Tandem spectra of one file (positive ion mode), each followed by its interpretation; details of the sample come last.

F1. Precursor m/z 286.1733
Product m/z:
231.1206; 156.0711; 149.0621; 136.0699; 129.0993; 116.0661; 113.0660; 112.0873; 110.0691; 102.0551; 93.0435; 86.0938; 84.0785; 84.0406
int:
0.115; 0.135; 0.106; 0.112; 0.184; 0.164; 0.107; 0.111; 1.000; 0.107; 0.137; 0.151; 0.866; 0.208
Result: By mass alone: 93.0435 C5H5N2+. tR 2.6 min.

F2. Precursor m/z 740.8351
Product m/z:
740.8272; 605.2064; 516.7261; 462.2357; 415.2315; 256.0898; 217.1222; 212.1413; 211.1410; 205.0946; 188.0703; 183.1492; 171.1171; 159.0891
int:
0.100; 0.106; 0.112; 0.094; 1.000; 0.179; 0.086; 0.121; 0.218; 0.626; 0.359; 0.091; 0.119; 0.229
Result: Not annotated. tR 4.0 min.

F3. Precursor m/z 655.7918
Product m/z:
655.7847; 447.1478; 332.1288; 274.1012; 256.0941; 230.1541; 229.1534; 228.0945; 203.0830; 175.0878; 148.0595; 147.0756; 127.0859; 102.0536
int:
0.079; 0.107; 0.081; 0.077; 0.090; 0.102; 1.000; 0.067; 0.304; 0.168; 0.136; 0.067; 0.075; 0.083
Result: By mass alone: 127.0859 C6H11N2O+, 102.0536 C4H8NO2+. tR 2.9 min.

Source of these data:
Organism: Mus musculus
Instrument: maXis
Preparation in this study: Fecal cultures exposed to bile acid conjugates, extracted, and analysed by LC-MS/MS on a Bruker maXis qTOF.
Material: fecal culture
Method: LC-MS maXis
Treatment: Gly-conjugated bile acid
Dose: 25 uM
Dataset: Fecul Cultures with Microbially Conjugated Bile Acids
Keywords: Bile acid
